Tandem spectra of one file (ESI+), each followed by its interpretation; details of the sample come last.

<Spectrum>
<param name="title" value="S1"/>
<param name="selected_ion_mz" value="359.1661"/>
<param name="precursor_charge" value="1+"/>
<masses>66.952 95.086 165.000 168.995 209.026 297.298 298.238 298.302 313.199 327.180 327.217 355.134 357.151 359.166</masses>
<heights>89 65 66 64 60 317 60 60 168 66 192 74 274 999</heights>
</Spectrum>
Fragments with one fitting formula: 95.086 C7H11+. It comes off at 29.8 min.

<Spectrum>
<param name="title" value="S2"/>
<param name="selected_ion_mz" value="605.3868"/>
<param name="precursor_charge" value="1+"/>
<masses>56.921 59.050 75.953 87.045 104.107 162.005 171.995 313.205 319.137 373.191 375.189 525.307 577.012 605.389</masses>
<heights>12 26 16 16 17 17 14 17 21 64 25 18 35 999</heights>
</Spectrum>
Fragments with one fitting formula: 104.107 C5H14NO+, 87.045 C4H7O2+, 59.050 C3H7O+. Commonly read as 104.107 (choline), though other structures fit. It comes off at 32.3 min.

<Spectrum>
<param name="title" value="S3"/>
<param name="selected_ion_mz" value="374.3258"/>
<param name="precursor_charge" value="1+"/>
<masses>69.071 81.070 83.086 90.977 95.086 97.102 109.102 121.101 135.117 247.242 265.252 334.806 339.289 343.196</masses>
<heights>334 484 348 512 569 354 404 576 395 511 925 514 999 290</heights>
<annotation>"C5H9+" "C6H9+" "C6H11+" "" "C7H11+" "C7H13+" "C8H13+" "C9H13+" "C10H15+" "C18H31+" "" "" "" ""</annotation>
</Spectrum>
Ion formula C21H44NO4+; adduct and structure open. Class: Glycerolipids. (p = 1.00). It comes off at 30.0 min.

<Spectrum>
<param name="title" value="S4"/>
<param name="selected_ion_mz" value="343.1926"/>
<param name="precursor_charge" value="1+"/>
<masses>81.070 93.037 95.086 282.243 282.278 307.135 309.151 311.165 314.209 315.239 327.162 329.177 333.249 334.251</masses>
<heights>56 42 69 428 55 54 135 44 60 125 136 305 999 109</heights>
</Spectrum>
Fragments with one fitting formula: 95.086 C7H11+, 81.070 C6H9+. It comes off at 32.7 min.

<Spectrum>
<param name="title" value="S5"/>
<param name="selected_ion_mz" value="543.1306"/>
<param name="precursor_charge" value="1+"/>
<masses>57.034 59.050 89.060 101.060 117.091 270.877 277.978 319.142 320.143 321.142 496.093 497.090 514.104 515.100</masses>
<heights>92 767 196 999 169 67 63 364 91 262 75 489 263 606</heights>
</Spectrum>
Mass differences fit C2H4 to 515.100, C2H6O to 497.090. Fragments with one fitting formula: 117.091 C6H13O2+, 101.060 C5H9O2+, 89.060 C4H9O2+. Commonly read as 89.060 (polyethylene glycol unit), though other structures fit. It comes off at 32.5 min.

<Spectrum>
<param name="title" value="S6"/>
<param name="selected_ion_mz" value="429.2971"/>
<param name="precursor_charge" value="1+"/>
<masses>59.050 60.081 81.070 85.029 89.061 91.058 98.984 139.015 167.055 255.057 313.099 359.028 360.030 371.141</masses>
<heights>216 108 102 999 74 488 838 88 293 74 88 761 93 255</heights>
<annotation>"C3H7O+" "" "C6H9+" "C4H5O2+" "" "" "C2H4KO2+" "C5H8KO2+" "" "" "" "" "" ""</annotation>
</Spectrum>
Ion formula probably C22H46KO5+. This ion alone may not settle the call. (p = 0.63). It comes off at 30.0 min.

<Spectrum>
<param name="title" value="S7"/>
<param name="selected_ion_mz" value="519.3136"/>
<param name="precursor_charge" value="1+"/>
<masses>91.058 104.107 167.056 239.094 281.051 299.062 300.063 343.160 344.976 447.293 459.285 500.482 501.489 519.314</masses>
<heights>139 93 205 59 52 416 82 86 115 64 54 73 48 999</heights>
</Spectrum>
Fragments with one fitting formula: 104.107 C5H14NO+. Commonly read as 104.107 (choline), though other structures fit. It comes off at 30.7 min.

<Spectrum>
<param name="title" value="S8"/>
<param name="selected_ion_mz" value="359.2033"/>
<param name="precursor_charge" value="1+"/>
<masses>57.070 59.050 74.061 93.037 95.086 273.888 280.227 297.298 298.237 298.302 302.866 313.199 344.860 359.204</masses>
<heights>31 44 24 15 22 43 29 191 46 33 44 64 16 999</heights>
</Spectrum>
Mass differences fit CH2O2 to 313.199. Fragments with one fitting formula: 95.086 C7H11+, 74.061 C3H8NO+, 59.050 C3H7O+, 57.070 C4H9+. It comes off at 31.7 min.

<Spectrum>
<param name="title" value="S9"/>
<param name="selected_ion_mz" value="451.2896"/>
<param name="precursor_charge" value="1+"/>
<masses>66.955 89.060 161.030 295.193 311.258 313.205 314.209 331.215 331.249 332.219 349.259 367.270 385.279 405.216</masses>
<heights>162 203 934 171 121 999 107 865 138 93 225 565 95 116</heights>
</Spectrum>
Fragments with one fitting formula: 89.060 C4H9O2+. Commonly read as 89.060 (polyethylene glycol unit), though other structures fit. It comes off at 32.9 min.

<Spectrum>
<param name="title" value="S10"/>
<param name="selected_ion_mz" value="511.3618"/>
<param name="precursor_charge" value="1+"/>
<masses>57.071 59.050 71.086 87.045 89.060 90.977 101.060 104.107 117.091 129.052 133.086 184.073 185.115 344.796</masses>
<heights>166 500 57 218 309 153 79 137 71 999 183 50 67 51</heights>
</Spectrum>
Fragments with one fitting formula: 133.086 C6H13O3+, 117.091 C6H13O2+, 104.107 C5H14NO+, 101.060 C5H9O2+, 89.060 C4H9O2+, 87.045 C4H7O2+, 71.086 C5H11+, 59.050 C3H7O+, 57.071 C4H9+. Commonly read as 133.086 (polyethylene glycol unit), 89.060 (polyethylene glycol unit), though other structures fit. It comes off at 31.7 min.

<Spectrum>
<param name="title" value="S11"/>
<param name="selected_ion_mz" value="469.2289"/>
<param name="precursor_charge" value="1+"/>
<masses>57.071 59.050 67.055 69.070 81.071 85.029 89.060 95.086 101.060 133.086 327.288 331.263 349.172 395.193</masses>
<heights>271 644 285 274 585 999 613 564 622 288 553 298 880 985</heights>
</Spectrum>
Tentative formulas, best first: C21H33N4O8+, score 0.18. Fragments with one fitting formula: 133.086 C6H13O3+, 101.060 C5H9O2+, 95.086 C7H11+, 89.060 C4H9O2+, 85.029 C4H5O2+, 81.071 C6H9+, 69.070 C5H9+, 67.055 C5H7+, 57.071 C4H9+. Commonly read as 133.086 (polyethylene glycol unit), 89.060 (polyethylene glycol unit), though other structures fit. It comes off at 30.3 min.

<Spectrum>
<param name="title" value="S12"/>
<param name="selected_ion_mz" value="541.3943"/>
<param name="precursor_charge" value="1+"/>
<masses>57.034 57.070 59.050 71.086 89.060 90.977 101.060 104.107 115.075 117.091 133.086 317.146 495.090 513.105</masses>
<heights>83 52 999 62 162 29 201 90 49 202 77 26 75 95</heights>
<annotation>"C3H5O+" "C4H9+" "C3H7O+" "C5H11+" "C4H9O2+" "" "C5H9O2+" "" "C6H11O2+" "C6H13O2+" "C6H13O3+" "" "" ""</annotation>
</Spectrum>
[M+H]+ of C27H56O10; probably PPG (9), CC(O)COC(C)COC(C)COC(C)COC(C)COC(C)COC(C)COC(C)COC(C)CO or a near isomer. Class: Organooxygen compounds. (p = 0.78). It comes off at 32.3 min.
Candidates for C27H56O10 [M+H]+, with the chance of each: PPG (9), CC(O)COC(C)COC(C)COC(C)COC(C)COC(C)COC(C)COC(C)COC(C)CO: 0.36; none of these: 0.64

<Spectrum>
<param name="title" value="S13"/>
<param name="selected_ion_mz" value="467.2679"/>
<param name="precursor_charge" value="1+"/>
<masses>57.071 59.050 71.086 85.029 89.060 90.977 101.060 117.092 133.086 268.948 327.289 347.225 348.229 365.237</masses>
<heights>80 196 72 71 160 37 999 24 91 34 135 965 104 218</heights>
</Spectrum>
Fragments with one fitting formula: 101.060 C5H9O2+, 89.060 C4H9O2+, 85.029 C4H5O2+, 71.086 C5H11+, 59.050 C3H7O+. Commonly read as 89.060 (polyethylene glycol unit), though other structures fit. It comes off at 31.1 min.

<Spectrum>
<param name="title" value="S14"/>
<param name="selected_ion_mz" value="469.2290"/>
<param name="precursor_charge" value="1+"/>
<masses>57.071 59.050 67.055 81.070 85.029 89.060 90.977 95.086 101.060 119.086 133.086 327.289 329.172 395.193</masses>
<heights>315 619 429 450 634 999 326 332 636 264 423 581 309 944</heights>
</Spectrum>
Tentative formulas, best first: C20H37O12+, score 0.12. Fragments with one fitting formula: 133.086 C6H13O3+, 119.086 C9H11+, 101.060 C5H9O2+, 95.086 C7H11+, 89.060 C4H9O2+, 85.029 C4H5O2+, 81.070 C6H9+, 67.055 C5H7+. Commonly read as 133.086 (polyethylene glycol unit), 89.060 (polyethylene glycol unit), though other structures fit. It comes off at 31.3 min.

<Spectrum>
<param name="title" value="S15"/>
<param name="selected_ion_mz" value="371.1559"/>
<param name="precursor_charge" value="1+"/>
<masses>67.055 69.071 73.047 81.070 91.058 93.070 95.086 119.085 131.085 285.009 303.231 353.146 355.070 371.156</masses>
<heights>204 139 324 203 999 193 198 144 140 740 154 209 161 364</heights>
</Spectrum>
Mass differences fit H2O to 353.146. Fragments with one fitting formula: 131.085 C10H11+, 119.085 C9H11+, 95.086 C7H11+, 93.070 C7H9+, 81.070 C6H9+, 69.071 C5H9+, 67.055 C5H7+. It comes off at 30.3 min.

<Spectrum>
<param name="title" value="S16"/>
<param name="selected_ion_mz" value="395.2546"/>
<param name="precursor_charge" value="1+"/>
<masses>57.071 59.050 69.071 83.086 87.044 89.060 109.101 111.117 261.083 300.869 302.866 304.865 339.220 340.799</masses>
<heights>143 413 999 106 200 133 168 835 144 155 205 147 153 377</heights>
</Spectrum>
Fragments with one fitting formula: 111.117 C8H15+, 109.101 C8H13+, 89.060 C4H9O2+, 87.044 C4H7O2+, 83.086 C6H11+, 69.071 C5H9+. It comes off at 30.2 min.

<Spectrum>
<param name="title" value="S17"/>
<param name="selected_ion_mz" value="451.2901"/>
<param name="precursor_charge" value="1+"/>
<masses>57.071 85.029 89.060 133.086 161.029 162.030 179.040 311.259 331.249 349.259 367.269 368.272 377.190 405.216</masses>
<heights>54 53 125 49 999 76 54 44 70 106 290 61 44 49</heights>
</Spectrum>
Fragments with one fitting formula: 89.060 C4H9O2+, 85.029 C4H5O2+, 57.071 C4H9+. It comes off at 31.6 min.

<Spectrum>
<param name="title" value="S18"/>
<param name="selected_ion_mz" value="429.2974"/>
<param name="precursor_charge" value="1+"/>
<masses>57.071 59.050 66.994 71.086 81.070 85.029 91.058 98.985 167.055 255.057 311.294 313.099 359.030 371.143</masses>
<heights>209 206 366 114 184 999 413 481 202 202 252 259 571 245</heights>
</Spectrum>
Ion formula probably C25H42NaO4+. This ion alone may not settle the call. It comes off at 30.4 min.

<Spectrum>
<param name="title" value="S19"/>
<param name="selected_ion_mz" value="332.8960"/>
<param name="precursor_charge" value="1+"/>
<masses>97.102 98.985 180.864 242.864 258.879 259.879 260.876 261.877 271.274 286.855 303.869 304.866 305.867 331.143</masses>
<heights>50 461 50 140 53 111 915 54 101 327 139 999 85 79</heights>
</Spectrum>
Likely inorganic or metal-containing ion. (p = 0.80). It comes off at 30.7 min.

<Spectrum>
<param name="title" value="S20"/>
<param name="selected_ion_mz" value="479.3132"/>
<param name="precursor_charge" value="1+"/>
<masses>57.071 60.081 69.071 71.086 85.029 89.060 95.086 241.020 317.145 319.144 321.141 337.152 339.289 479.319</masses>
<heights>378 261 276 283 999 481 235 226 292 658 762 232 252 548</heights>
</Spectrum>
Fragments with one fitting formula: 95.086 C7H11+, 89.060 C4H9O2+, 85.029 C4H5O2+, 71.086 C5H11+, 69.071 C5H9+, 60.081 C3H10N+. Commonly read as 89.060 (polyethylene glycol unit), 85.029 (the acylcarnitine marker), though other structures fit. It comes off at 32.8 min.

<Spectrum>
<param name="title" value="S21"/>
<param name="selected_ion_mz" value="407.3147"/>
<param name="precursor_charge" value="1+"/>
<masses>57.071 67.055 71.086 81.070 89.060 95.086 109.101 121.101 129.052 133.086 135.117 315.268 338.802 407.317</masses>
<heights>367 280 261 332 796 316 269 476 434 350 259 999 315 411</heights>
<annotation>"C4H9+" "C5H7+" "C5H11+" "C6H9+" "" "C7H11+" "C8H13+" "C9H13+" "" "" "C10H15+" "" "" "precursor"</annotation>
</Spectrum>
Ion formula probably C25H43O4+. This scan alone may not settle the call. (p = 0.84). It comes off at 30.2 min.

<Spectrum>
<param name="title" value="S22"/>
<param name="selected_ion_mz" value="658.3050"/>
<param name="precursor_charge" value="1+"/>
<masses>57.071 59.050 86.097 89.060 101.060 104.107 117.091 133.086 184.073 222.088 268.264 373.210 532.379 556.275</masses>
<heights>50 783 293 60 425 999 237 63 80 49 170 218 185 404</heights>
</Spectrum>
Fragments with one fitting formula: 133.086 C6H13O3+, 117.091 C6H13O2+, 104.107 C5H14NO+, 101.060 C5H9O2+, 89.060 C4H9O2+, 86.097 C5H12N+. Commonly read as 104.107 (choline), though other structures fit. It comes off at 32.4 min.

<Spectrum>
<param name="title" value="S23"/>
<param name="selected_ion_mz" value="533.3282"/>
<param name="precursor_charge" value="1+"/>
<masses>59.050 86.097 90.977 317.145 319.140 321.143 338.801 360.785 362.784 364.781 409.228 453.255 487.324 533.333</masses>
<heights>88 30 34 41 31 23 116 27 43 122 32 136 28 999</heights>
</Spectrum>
Mass differences fit CH2O2 to 487.324. Fragments with one fitting formula: 86.097 C5H12N+, 59.050 C3H7O+. Commonly read as 86.097 (leucine or isoleucine immonium), though other structures fit. It comes off at 33.1 min.

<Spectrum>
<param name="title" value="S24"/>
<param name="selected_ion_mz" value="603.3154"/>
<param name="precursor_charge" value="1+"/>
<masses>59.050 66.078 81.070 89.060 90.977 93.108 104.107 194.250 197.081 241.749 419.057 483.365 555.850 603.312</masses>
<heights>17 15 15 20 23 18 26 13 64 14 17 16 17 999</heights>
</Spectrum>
Fragments with one fitting formula: 104.107 C5H14NO+, 89.060 C4H9O2+, 81.070 C6H9+, 59.050 C3H7O+. Commonly read as 104.107 (choline), 89.060 (polyethylene glycol unit), though other structures fit. It comes off at 31.4 min.

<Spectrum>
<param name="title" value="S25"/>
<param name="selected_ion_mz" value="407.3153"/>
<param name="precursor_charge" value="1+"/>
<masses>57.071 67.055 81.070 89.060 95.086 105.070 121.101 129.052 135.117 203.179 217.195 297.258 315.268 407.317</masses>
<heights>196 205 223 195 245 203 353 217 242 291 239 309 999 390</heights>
<annotation>"C4H9+" "C5H7+" "C6H9+" "" "C7H11+" "C8H9+" "C9H13+" "" "C10H15+" "C15H23+" "C16H25+" "C22H33+" "C22H35O+ (C3H8O3 lost)" "precursor"</annotation>
</Spectrum>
Likely formula C25H42O4 ([M+H]+, ion C25H43O4+). (p = 0.96). It comes off at 31.4 min.

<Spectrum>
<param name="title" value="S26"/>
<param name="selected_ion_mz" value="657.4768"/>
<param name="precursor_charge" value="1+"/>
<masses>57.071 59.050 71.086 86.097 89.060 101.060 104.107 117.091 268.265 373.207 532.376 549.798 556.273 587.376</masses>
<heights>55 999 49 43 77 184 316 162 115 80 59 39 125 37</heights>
<annotation>"C4H9+" "C3H7O+" "C5H11+" "" "C4H9O2+" "C5H9O2+" "" "C6H13O2+" "" "" "" "" "" ""</annotation>
</Spectrum>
[M+H]+ of C33H68O12; probably PPG (11), CC(O)COC(C)COC(C)COC(C)COC(C)COC(C)COC(C)COC(C)COC(C)COC(C)COC(C)CO or a near isomer. (p = 0.88). It comes off at 32.6 min.
Candidates for C33H68O12 [M+H]+, with the chance of each: PPG (11), CC(O)COC(C)COC(C)COC(C)COC(C)COC(C)COC(C)COC(C)COC(C)COC(C)COC(C)CO: 0.38; none of these: 0.62

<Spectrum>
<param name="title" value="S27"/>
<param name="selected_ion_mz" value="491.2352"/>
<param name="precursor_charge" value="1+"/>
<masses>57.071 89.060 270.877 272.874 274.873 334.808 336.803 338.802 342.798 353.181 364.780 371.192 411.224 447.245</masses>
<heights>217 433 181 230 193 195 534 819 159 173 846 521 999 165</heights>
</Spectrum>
Fragments with one fitting formula: 89.060 C4H9O2+, 57.071 C4H9+. Commonly read as 89.060 (polyethylene glycol unit), though other structures fit. It comes off at 31.1 min.

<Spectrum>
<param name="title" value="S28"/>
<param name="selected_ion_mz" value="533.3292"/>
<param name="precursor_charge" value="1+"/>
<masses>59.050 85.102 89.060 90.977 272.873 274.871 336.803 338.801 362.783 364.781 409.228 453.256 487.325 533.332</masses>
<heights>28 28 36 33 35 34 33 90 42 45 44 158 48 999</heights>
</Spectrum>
Mass differences fit CH2O2 to 487.325. Fragments with one fitting formula: 89.060 C4H9O2+, 85.102 C6H13+. Commonly read as 89.060 (polyethylene glycol unit), though other structures fit. It comes off at 32.0 min.

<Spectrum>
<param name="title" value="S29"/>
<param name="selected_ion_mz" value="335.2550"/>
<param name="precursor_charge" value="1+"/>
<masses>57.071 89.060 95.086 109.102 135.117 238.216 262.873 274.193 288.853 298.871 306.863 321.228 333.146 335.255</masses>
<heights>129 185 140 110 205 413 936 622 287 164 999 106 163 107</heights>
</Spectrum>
Fragments with one fitting formula: 135.117 C10H15+, 109.102 C8H13+, 95.086 C7H11+, 89.060 C4H9O2+. Commonly read as 89.060 (polyethylene glycol unit), though other structures fit. It comes off at 31.5 min.

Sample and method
Sample origin: Vulcanidas insolatus
Acquired on: Q Exactive
Study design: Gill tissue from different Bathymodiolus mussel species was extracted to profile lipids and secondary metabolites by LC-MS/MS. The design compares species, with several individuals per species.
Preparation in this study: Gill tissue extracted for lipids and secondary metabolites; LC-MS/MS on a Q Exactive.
Sample: material: gill tissue
Dataset: Bathymodiolus comp
